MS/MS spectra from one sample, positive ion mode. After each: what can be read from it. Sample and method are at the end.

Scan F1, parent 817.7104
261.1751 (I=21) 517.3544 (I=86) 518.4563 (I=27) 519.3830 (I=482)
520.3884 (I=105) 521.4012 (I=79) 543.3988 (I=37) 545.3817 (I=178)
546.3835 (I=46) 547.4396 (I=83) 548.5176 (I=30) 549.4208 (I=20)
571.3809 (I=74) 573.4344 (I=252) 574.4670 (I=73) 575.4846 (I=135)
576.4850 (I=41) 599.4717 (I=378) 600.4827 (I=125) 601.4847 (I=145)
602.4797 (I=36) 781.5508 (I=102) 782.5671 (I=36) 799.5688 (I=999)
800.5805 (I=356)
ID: Ion formula probably C51H94NO6+. The selected precursor is its M+1 isotope peak. RT 21.6 min.

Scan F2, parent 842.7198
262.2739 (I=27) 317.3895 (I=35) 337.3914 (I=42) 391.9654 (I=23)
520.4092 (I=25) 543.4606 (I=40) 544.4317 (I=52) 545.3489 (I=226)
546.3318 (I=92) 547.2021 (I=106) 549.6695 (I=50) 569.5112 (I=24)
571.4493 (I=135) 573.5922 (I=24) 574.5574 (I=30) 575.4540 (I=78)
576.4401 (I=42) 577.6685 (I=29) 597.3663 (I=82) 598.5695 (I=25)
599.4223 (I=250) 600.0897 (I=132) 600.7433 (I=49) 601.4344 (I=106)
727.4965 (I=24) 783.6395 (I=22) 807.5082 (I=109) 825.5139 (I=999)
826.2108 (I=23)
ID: Ion formula probably C53H96NO6+. A better scan would help confirm this. Much of the strong signal is not assigned to this ion. RT 21.2 min.

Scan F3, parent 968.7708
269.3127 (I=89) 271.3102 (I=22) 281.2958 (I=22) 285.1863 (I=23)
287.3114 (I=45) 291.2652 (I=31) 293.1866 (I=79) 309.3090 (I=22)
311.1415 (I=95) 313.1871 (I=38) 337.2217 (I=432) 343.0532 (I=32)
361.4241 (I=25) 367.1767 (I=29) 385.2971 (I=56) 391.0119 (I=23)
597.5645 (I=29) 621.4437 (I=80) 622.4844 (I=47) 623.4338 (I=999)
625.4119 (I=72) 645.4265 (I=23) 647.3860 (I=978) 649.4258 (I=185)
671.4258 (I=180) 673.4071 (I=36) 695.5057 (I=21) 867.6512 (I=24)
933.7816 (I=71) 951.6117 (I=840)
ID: Ion formula probably C63H102NO6+. A better scan would help confirm this. Much of the strong signal is not assigned to this ion. RT 21.5 min.

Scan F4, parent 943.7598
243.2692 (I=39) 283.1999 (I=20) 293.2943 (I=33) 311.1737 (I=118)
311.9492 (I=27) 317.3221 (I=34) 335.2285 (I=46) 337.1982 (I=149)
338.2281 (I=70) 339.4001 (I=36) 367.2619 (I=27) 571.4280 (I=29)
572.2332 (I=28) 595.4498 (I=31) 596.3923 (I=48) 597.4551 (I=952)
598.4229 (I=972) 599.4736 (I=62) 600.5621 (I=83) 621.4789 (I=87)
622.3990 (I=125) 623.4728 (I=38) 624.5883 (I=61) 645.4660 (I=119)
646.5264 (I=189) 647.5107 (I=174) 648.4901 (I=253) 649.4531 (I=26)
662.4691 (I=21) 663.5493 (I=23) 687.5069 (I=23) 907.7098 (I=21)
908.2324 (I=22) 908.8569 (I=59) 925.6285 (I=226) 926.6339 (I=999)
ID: Ion formula probably C61H100NO6+. The selected precursor is its M+1 isotope peak. RT 21.2 min.

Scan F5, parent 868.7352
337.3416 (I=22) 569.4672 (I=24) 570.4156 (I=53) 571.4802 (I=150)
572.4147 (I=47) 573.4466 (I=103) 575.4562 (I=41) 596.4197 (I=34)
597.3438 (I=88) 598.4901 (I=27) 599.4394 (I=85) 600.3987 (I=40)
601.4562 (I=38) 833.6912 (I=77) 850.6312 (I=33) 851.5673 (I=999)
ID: Ion formula probably C55H98NO6+. Much of the strong signal is not assigned to this ion. RT 21.2 min.

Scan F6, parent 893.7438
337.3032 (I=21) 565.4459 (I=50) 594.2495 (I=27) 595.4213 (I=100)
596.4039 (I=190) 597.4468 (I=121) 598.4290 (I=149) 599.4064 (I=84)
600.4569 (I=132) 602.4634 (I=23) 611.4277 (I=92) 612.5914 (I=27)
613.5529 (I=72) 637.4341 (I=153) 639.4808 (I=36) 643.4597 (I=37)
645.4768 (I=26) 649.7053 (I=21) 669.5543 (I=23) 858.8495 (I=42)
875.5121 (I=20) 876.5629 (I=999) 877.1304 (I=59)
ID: Ion formula probably C57H98NO6+. The selected precursor is its M+1 isotope peak. RT 21.0 min.

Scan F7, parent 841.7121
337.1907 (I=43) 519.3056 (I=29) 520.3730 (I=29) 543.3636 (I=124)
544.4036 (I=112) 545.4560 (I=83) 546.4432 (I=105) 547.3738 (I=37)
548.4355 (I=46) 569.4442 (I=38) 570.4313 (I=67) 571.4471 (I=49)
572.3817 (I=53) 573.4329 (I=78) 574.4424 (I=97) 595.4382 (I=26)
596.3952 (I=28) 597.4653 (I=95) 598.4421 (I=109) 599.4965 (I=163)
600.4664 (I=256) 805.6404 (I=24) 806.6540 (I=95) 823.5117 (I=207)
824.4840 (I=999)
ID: Ion formula probably C53H94NO6+. The selected precursor is its M+1 isotope peak. RT 21.1 min.

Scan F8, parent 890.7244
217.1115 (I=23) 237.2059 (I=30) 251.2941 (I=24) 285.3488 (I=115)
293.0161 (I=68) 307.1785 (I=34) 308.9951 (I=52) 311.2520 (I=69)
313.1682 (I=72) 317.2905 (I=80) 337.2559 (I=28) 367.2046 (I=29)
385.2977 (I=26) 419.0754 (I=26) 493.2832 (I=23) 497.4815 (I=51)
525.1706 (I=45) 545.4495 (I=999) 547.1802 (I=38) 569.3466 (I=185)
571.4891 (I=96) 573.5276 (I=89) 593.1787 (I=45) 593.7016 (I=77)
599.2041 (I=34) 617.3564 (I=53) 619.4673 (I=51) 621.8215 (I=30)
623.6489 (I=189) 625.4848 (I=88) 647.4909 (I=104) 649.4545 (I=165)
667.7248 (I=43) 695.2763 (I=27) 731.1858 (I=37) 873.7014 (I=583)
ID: Ion formula probably C57H96NO6+. Much of the strong signal is not assigned to this ion. RT 21.5 min.

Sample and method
Organism: Mus musculus
Acquired on: LTQ-FT Thermo Scientific
Study design: Lipid droplets were isolated from hepatocytes of mice that were fed normal chow, fasted, or fed a high-fat diet. Lipidomic profiles of triacylglycerols and phospholipids were compared to see how nutritional stress changes the lipid droplet lipidome.
Material: hepatocyte lipid droplets
Genotype: wild type
Treatment: fasted, normal chow diet
Method: TG positive mode LC-MS, LTQ ion trap
Project: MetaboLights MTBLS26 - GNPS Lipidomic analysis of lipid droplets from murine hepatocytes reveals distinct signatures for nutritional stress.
Keywords: murine
